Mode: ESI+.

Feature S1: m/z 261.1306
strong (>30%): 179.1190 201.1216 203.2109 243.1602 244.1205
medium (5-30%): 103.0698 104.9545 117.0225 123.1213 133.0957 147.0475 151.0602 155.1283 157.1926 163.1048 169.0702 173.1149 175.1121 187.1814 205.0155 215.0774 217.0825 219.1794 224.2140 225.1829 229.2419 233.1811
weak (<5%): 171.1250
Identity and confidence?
Ion formula C10H22NaO6+; adduct and structure open. Another ion of the same compound would help confirm this. Eluted at 2.7 min.

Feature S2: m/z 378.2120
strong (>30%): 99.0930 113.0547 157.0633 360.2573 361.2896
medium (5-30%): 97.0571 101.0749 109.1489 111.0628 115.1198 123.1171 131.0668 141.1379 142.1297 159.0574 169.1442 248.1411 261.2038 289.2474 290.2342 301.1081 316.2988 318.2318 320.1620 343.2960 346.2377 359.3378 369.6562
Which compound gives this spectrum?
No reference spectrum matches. No formula scored well. Low-mass fragments fit 169.1442 C8H17N4+, 141.1379 C8H17N2+, 123.1171 C9H15+. Eluted at 2.7 min.

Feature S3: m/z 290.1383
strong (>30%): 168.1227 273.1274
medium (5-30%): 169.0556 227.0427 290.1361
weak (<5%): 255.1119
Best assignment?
Ion formula C16H20NO4+; adduct and structure open. This scan alone may not settle the call. Eluted at 2.8 min.

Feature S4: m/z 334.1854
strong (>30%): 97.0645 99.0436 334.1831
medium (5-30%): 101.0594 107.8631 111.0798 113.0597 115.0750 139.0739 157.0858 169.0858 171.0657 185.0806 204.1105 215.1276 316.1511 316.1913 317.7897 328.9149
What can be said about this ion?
Best ion formula, uncertain: C15H28NO7+. This scan alone may not settle the call. Eluted at 2.8 min.

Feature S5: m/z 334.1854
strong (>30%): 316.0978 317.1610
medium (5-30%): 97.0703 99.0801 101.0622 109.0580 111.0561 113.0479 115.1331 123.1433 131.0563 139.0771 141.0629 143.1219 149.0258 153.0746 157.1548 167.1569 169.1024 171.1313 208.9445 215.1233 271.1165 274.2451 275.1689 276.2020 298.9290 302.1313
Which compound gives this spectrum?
Ion formula C15H28NO7+; adduct and structure open. This scan alone may not settle the call. Eluted at 2.8 min.

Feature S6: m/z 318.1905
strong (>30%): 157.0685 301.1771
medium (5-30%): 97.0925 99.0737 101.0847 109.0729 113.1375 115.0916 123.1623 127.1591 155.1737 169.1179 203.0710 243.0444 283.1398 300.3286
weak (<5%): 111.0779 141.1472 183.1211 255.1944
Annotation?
Ion formula C15H28NO6+; adduct and structure open. This scan alone may not settle the call. Much of the strong signal is not assigned to this ion. Eluted at 2.8 min.

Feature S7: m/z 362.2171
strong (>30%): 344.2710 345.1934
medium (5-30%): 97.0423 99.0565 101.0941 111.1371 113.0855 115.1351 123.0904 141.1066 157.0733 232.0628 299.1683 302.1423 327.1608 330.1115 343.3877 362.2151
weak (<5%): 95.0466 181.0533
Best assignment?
Best ion formula, uncertain: C17H32NO7+. This scan alone may not settle the call. Eluted at 2.9 min.

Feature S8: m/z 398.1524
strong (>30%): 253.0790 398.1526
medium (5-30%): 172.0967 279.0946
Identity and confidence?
Fragment formulas: 279.0946 C17H15N2S+, 253.0790 C15H13N2S+. Likely O=C(O)COCCN1CCN(C2=Nc3ccccc3Sc3ccccc32)CC1 (C21H23N3O3S, [M+H]+). Eluted at 2.9 min.
Candidates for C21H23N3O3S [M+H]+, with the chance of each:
  O=C(O)COCCN1CCN(C2=Nc3ccccc3Sc3ccccc32)CC1, p=0.74
  none of these, p=0.26

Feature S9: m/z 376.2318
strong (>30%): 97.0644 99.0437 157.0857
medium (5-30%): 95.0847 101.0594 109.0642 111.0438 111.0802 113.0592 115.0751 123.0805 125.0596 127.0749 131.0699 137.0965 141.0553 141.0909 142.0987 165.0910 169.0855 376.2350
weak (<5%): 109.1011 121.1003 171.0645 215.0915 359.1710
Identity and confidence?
Ion C18H34NO7+, likely [M+NH4]+ of C18H30O7; structure open. Another ion of the same compound would help confirm this. Eluted at 2.9 min.

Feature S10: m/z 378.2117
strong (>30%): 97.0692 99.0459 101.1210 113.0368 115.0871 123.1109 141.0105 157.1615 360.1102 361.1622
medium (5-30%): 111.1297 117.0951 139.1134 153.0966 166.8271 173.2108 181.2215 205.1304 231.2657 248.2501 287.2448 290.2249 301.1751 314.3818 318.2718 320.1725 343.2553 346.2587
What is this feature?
Best ion formula, uncertain: C17H32NO8+. This scan alone may not settle the call. Much of the strong signal is not assigned to this ion. Eluted at 2.9 min.

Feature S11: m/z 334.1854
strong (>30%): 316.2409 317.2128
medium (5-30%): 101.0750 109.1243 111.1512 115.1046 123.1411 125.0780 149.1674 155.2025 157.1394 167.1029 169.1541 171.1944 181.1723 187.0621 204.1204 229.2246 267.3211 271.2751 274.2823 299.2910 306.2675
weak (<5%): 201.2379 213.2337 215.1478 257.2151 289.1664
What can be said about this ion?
Ion formula C15H28NO7+; adduct and structure open. This scan alone may not settle the call. Much of the strong signal is not assigned to this ion. Eluted at 2.9 min.

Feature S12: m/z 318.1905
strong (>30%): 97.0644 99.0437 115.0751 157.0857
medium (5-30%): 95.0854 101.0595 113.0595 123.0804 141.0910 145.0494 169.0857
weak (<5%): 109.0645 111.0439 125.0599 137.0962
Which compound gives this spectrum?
Assigned ions: 99.0437 C5H7O2+, 97.0644 C6H9O+. Ion C15H28NO6+, likely [M+NH4]+ of C15H24O6; structure open. Eluted at 2.9 min.
Candidates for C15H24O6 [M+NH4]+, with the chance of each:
  CC=COC1C(C2COC(C)(C)O2)OC2OC(C)(C)OC21, p=0.11
  none of these, p=0.89

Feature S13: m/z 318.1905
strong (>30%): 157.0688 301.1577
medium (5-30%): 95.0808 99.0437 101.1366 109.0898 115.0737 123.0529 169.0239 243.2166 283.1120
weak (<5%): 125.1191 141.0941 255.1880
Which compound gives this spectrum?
Ion formula C15H28NO6+; adduct and structure open. This scan alone may not settle the call. Much of the strong signal is not assigned to this ion. Eluted at 2.9 min.

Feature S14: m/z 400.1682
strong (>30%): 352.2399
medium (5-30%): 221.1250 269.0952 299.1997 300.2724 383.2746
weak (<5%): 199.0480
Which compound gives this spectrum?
Ion formula C21H26N3O3S+; adduct and structure open. This scan alone may not settle the call. Eluted at 3.0 min.

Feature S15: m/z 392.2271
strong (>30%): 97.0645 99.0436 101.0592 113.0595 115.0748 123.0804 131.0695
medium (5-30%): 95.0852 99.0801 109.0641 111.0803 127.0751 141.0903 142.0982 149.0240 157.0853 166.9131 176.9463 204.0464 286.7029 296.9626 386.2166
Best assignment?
Best ion formula, uncertain: C18H34NO8+. Eluted at 3.0 min.

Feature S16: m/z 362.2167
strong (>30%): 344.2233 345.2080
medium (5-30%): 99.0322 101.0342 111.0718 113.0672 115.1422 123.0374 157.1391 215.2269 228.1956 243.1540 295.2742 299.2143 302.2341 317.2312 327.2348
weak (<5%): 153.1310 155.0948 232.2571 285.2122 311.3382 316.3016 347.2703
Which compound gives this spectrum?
Ion formula C17H32NO7+; adduct and structure open. This scan alone may not settle the call. Much of the strong signal is not assigned to this ion. Eluted at 3.0 min.

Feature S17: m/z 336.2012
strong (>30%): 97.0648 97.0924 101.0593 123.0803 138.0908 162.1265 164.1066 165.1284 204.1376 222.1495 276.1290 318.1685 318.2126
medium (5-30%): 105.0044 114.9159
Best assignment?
Best ion formula, uncertain: C15H30NO7+. Another ion of the same compound would help confirm this. Eluted at 3.0 min.

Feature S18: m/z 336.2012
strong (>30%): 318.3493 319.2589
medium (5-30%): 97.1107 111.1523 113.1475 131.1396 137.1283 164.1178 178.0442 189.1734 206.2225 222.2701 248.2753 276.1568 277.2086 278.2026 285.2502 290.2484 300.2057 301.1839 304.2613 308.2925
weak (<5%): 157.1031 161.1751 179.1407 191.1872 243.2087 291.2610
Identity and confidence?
Best ion formula, uncertain: C15H30NO7+. Another ion of the same compound would help confirm this. Much of the strong signal is not assigned to this ion. Eluted at 3.1 min.

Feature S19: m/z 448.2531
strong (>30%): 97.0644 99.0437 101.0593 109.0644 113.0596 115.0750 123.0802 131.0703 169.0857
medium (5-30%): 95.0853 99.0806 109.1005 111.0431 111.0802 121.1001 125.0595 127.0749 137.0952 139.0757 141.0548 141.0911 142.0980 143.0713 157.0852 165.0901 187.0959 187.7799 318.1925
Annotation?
Fragments: 169.0857 C9H13O3+, 115.0750 C6H11O2+, 99.0437 C5H7O2+, 97.0644 C6H9O+. Best ion formula, uncertain: C21H38NO9+. Eluted at 3.1 min.

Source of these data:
Instrument: LTQ Velos ETD
Study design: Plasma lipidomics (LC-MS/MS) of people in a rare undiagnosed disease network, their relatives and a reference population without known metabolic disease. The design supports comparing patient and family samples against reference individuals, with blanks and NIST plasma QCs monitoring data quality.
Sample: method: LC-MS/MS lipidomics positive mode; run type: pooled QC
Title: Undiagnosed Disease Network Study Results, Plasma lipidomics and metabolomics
